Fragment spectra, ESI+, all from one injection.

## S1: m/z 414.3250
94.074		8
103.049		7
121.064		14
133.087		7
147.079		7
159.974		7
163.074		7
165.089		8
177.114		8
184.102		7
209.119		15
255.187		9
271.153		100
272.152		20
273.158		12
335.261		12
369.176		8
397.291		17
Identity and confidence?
C23H44NO5+; most likely C23H40O5 as [M+NH4]+. No structure assigned. A better scan would help confirm this. (p = 0.79). It comes off at 6.5 min.
Peak assignments: 397.291 = C23H41O5+ loss of NH3; 271.153 = C14H23O5+ loss of C9H21N; 165.089 = C10H13O2+; 163.074 = C10H11O2+; 147.079 = C10H11O+; 121.064 = C8H9O+
Ranked candidates for C23H40O5 [M+NH4]+: 35% CCCCCCC(C)(C)c1ccc(OCCOCCOCCOCCO)cc1; 8% nonoxynol 4, CCCCCCCCCc1ccc(OCCOCCOCCOCCO)cc1; 57% something else

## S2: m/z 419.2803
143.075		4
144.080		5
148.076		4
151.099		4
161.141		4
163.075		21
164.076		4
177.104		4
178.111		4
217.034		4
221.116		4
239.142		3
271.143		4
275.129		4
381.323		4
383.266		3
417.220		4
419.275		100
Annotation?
Ion formula probably C23H40NaO5+. Another ion of the same compound would help confirm this. It comes off at 6.5 min.

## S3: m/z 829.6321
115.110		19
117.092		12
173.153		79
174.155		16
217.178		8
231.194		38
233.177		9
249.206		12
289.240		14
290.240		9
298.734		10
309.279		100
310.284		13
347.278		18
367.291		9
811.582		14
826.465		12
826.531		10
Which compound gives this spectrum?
C43H89O14+; most likely C43H88O14 as [M+H]+. No structure assigned. Class: Organooxygen compounds. A better scan would help confirm this. (p = 0.86). It comes off at 7.6 min.
Peak assignments: 347.278 = C19H39O5+; 309.279 = C20H37O2+; 249.206 = C13H29O4+; 231.194 = C13H27O3+; 217.178 = C12H25O3+; 173.153 = C10H21O2+; 117.092 = C6H13O2+; 115.110 = C7H15O+
Ranked candidates for C43H88O14 [M+H]+: 15% CCCCOC(C)COC(C)COC(C)COC(C)COC(C)COC(C)COC(C)COC(C)COC(C)COC(C)COC(C)COC(C)COC(C)CO; 6% CCCCOCC(C)OCC(C)OCC(C)OCC(C)OCC(C)OCC(C)OCC(C)OCC(C)OCC(C)OCC(C)OCC(C)OCC(C)OCC(C)O (in silico); 4% CCCCOCCCOCCCOCCCOCCCOCCCOCCCOCCCOCCCOCCCOCCCOCCCOCCCOCCCO; 75% something else

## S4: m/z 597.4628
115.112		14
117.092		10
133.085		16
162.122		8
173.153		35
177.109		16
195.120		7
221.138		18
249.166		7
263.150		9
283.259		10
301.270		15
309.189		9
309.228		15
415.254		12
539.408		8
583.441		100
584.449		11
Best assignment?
Ion formula probably C31H65O10+. A better scan would help confirm this. (p = 0.59). It comes off at 6.6 min.
Peak assignments: 583.441 = C30H63O10+ loss of CH2; 539.408 = C28H59O9+ loss of C3H6O; 415.254 = C18H39O10+ loss of C13H26; 309.228 = C15H33O6+; 309.189 = C14H29O7+; 301.270 = C18H37O3+; 283.259 = C18H35O2+; 263.150 = C12H23O6+; 249.166 = C12H25O5+; 221.138 = C10H21O5+; 195.120 = C8H19O5+; 177.109 = C8H17O4+; 173.153 = C10H21O2+; 133.085 = C6H13O3+; 117.092 = C6H13O2+; 115.112 = C7H15O+

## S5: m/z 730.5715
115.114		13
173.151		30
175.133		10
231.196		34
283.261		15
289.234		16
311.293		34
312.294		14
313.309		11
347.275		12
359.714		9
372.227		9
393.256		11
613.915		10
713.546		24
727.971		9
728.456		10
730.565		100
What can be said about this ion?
Ion formula probably C37H80NO12+. Another ion of the same compound would help confirm this. It comes off at 7.2 min.

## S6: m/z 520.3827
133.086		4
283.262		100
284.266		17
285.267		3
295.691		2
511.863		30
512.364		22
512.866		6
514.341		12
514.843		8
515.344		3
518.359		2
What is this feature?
Ion formula probably C25H55NNaO8+. Another ion of the same compound would help confirm this. (p = 0.64). It comes off at 7.4 min.
Peak assignments: 283.262 = C18H35O2+

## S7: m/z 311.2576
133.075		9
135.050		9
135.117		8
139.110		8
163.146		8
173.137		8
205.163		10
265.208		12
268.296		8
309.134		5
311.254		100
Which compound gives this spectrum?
Ion formula probably C19H35O3+. A better scan would help confirm this. It comes off at 6.9 min.

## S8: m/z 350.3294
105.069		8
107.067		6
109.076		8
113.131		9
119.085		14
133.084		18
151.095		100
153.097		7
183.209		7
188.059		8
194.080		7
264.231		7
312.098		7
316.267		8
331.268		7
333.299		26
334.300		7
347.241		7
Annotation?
C19H44NO4+; most likely C19H40O4 as [M+NH4]+. No structure assigned. A better scan would help confirm this. (p = 0.78). It comes off at 6.9 min.
Peak assignments: 333.299 = C19H41O4+ loss of NH3; 183.209 = C13H27+ loss of C6H17NO4; 151.095 = C6H15O4+ loss of C13H29N; 119.085 = C9H11+; 113.131 = C8H17+; 105.069 = C8H9+

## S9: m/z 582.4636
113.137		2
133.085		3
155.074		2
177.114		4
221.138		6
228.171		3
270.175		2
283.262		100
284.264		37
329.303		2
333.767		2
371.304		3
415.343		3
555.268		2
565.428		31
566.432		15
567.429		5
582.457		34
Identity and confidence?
[M+NH4]+ of C30H60O9; probably CCCCCCCCCCCCCCCC(=O)OCCOCCOCCOCCOCCOCCOCCO or a near isomer. Class: Fatty Acyls. (p = 0.71). It comes off at 7.6 min.
Peak assignments: 582.457 = C30H64NO9+ precursor; 565.428 = C30H61O9+ loss of NH3; 283.262 = C18H35O2+; 221.138 = C10H21O5+
Ranked candidates for C30H60O9 [M+NH4]+: 71% CCCCCCCCCCCCCCCC(=O)OCCOCCOCCOCCOCCOCCOCCO; 29% something else

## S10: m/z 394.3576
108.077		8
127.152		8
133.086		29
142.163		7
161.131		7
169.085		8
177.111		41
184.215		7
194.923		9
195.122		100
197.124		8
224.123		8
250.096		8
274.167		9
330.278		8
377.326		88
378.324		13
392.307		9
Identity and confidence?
C21H48NO5+; most likely C21H44O5 as [M+NH4]+. No structure assigned. (p = 0.75). It comes off at 6.7 min.
Peak assignments: 377.326 = C21H45O5+ loss of NH3; 195.122 = C8H19O5+ loss of C13H29N; 161.131 = C12H17+
Ranked candidates for C21H44O5 [M+NH4]+: 10% 2-[2-[2-(2-tridecoxyethoxy)ethoxy]ethoxy]ethanol, CCCCCCCCCCCCCOCCOCCOCCOCCO; 90% something else

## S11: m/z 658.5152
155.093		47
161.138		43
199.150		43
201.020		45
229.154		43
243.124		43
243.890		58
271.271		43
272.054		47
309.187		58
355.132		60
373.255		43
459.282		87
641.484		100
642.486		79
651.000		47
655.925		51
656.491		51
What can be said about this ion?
Ion formula probably C33H72NO11+. A better scan would help confirm this. It comes off at 6.5 min.

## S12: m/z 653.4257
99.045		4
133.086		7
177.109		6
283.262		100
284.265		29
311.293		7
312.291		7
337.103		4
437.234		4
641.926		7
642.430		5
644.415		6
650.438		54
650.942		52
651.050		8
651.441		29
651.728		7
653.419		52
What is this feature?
Ion formula probably C36H61O10+. It comes off at 7.3 min.

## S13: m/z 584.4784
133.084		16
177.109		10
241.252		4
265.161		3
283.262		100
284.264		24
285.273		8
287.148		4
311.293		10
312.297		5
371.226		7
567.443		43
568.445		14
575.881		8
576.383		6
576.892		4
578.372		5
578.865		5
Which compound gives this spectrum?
Tentatively CCCCCCCCCCCCCCOCCOCCOCCOCCOCCOCCOCCOCCO or a related isomer (C30H62O9, [M+NH4]+). A better scan would help confirm this. (p = 0.52). It comes off at 7.3 min.
Peak assignments: 567.443 = C30H63O9+ loss of NH3; 371.226 = C16H35O9+; 311.293 = C20H39O2+; 283.262 = C18H35O2+; 177.109 = C8H17O4+; 133.084 = C6H13O3+
Ranked candidates for C30H62O9 [M+NH4]+: 52% CCCCCCCCCCCCCCOCCOCCOCCOCCOCCOCCOCCOCCO; 48% something else

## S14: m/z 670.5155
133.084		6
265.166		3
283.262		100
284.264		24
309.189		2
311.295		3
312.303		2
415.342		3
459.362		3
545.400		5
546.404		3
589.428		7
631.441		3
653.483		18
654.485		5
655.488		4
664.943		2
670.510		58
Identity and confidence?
Ion formula probably C34H72NO11+. A better scan would help confirm this. (p = 0.66). It comes off at 7.6 min.
Peak assignments: 670.510 = C34H72NO11+ precursor; 653.483 = C34H69O11+ loss of NH3; 589.428 = C32H61O9+ loss of C2H11NO2; 283.262 = C18H35O2+; 133.084 = C6H13O3+
Ranked candidates for C34H68O11 [M+NH4]+: 43% CCCCCCCCCCCCCCCC(=O)OCCOCCOCCOCCOCCOCCOCCOCCOCCO; 57% something else

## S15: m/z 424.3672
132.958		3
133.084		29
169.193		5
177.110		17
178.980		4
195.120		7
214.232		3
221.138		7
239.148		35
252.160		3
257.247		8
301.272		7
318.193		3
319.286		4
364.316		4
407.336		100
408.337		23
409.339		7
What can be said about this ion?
Tentatively Laureth-5, CCCCCCCCCCCCOCCOCCOCCOCCOCCO or a related isomer (C22H46O6, [M+NH4]+). (p = 0.63). It comes off at 6.6 min.
Peak assignments: 407.336 = C22H47O6+ loss of NH3; 239.148 = C10H23O6+ loss of C12H27N; 195.120 = C8H19O5+; 169.193 = C12H25+
Ranked candidates for C22H46O6 [M+NH4]+: 63% Laureth-5, CCCCCCCCCCCCOCCOCCOCCOCCOCCO; 3% CCCCCCC(C)CCCCOCCOCCOCCOCCOCCO; 34% something else

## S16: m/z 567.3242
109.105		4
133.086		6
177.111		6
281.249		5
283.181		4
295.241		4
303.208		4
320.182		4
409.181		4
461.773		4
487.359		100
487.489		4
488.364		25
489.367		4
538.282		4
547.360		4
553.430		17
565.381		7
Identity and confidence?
Tentatively CCCCCCCCCCCCCOCCOCCOCCOCCOCCOCCOS(=O)(=O)O or a related isomer (C25H52O10S, [M+Na]+). Class: Organic sulfuric acids and derivatives. (p = 0.58). It comes off at 7.0 min.
Peak assignments: 487.359 = C25H52NaO7+ loss of SO3; 281.249 = C18H33O2+; 177.111 = C8H17O4+; 133.086 = C6H13O3+
Ranked candidates for C25H52O10S [M+Na]+: 58% CCCCCCCCCCCCCOCCOCCOCCOCCOCCOCCOS(=O)(=O)O; 42% something else

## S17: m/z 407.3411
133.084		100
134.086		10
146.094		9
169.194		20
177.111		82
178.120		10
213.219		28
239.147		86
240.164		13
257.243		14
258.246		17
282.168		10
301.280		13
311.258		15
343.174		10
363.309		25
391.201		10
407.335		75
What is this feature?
Tentatively Laureth-5, CCCCCCCCCCCCOCCOCCOCCOCCOCCO or a related isomer (C22H46O6, [M+H]+). Class: Organooxygen compounds. (p = 0.51). It comes off at 6.7 min.
Peak assignments: 407.335 = C22H47O6+ precursor; 363.309 = C20H43O5+ loss of C2H4O; 311.258 = C19H35O3+ loss of C3H12O3; 257.243 = C16H33O2+ loss of C6H14O4; 239.147 = C10H23O6+ loss of C12H24; 213.219 = C14H29O+ loss of C8H18O5; 169.194 = C12H25+
Ranked candidates for C22H46O6 [M+H]+: 51% Laureth-5, CCCCCCCCCCCCOCCOCCOCCOCCOCCO; 6% CCCCCCC(C)CCCCOCCOCCOCCOCCOCCO; 6% CCCCCCCCC(C)CCOCCOCCOCCOCCOCCO; 37% something else

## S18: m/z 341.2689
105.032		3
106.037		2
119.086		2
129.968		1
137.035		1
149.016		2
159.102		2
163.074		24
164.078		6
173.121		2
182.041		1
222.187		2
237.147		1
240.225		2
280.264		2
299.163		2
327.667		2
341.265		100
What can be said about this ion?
Ion formula probably C20H37O4+. Another ion of the same compound would help confirm this. (p = 0.68). It comes off at 6.7 min.
Peak assignments: 341.265 = C20H37O4+ precursor; 163.074 = C10H11O2+ loss of C10H26O2; 159.102 = C8H15O3+ loss of C12H22O; 119.086 = C9H11+; 105.032 = C7H5O+

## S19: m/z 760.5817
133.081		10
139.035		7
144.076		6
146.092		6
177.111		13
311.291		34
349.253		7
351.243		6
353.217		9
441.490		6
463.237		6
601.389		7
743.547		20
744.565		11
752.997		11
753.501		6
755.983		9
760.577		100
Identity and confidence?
Ion formula probably C38H82NO13+. A better scan would help confirm this. It comes off at 7.3 min.

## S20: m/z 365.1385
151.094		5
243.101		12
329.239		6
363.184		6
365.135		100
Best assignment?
[M+Na]+ of C20H22O5; best candidate, uncertain: Di(propylene glycol) dibenzoate, CC(COCC(C)OC(=O)c1ccccc1)OC(=O)c1ccccc1. Class: Benzene and substituted derivatives. Another ion of the same compound would help confirm this. (p = 0.56). It comes off at 7.5 min.
Peak assignments: 365.135 = C20H22NaO5+ precursor; 243.101 = C15H15O3+ loss of C5H7NaO2; 151.094 = C6H15O4+

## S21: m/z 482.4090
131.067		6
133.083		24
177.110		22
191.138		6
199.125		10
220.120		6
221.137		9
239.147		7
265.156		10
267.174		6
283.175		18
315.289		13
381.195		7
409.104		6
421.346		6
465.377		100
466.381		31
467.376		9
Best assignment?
C25H56NO7+; most likely C25H52O7 as [M+NH4]+. No structure assigned. Class: Organooxygen compounds. A better scan would help confirm this. (p = 0.83). It comes off at 6.6 min.
Peak assignments: 465.377 = C25H53O7+ loss of NH3; 421.346 = C23H49O6+ loss of C2H7NO; 283.175 = C12H27O7+ loss of C13H29N; 239.147 = C10H23O6+
Ranked candidates for C25H52O7 [M+NH4]+: 27% CCCCCCCCCCCCCOCCOCCOCCOCCOCCOCCO; 12% CC(C)CCCCCCCCCCOCCOCCOCCOCCOCCOCCO; 61% something else

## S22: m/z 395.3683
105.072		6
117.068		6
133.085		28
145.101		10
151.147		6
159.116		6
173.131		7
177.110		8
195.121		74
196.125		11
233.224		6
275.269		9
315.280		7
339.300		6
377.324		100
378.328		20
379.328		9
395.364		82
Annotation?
Ion formula probably C29H47+. A better scan would help confirm this. Some main peaks are unassigned, so the spectrum may be mixed. It comes off at 7.0 min.

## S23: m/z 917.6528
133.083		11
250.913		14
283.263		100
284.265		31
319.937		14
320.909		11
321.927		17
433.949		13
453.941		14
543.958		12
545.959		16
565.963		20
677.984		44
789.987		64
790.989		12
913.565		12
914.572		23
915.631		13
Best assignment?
Ion formula probably C50H94O12P+. Another ion of the same compound would help confirm this. Some main peaks are unassigned, so the spectrum may be mixed. It comes off at 7.5 min.

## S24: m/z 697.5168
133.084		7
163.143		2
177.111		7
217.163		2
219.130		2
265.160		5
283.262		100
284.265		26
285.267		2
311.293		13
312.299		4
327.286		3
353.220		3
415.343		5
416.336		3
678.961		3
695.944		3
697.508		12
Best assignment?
Tentatively CCCCCCCCCCCCCCCC(=O)OCCOCCOCCOCCOCCOCCOCCOCCOCCOCCO or a related isomer (C36H72O12, [M+H]+). (p = 0.59). It comes off at 7.5 min.
Peak assignments: 697.508 = C36H73O12+ precursor; 415.343 = C24H47O5+; 311.293 = C20H39O2+; 283.262 = C18H35O2+; 177.111 = C8H17O4+; 133.084 = C6H13O3+
Ranked candidates for C36H72O12 [M+H]+: 59% CCCCCCCCCCCCCCCC(=O)OCCOCCOCCOCCOCCOCCOCCOCCOCCOCCO; 41% something else

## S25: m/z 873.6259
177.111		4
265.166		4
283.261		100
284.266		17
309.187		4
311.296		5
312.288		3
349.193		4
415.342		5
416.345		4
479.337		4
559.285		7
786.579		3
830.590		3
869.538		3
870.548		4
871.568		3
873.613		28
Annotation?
Ion formula probably C48H90O11P+. Another ion of the same compound would help confirm this. (p = 0.60). It comes off at 7.5 min.
Peak assignments: 873.613 = C48H90O11P+ precursor; 311.296 = C20H39O2+; 283.261 = C18H35O2+; 265.166 = C12H25O6+

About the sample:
Organism: Homo sapiens
Instrument: maXis
Material: skin swab
Project: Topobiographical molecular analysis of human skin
